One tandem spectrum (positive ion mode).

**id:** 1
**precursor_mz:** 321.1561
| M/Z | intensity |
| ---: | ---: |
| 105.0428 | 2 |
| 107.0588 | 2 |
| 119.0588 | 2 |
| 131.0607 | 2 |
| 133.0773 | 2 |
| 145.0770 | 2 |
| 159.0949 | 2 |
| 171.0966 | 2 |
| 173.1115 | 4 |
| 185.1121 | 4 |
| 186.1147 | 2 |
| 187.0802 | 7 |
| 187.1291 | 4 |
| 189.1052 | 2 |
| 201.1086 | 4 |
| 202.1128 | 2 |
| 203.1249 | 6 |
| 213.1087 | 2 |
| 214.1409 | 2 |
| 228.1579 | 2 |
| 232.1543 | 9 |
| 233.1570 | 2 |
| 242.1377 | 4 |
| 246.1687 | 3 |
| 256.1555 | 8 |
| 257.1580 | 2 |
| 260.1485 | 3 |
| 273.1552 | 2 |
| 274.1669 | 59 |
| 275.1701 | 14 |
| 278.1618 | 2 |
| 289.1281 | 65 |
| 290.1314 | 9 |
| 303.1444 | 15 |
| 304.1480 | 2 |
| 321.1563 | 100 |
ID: Precursor loses H2O to 303.1444, CH4O to 289.1281. RT = 3.8 min

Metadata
Source: Russula americana or rhodocephala
Mass spectrometer: impact HD
Setting: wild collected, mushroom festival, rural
Extract: methanol
Material: mushroom fruiting body tissue
Study: Mount Pisgah Mushrooms 2019 Samples
Repository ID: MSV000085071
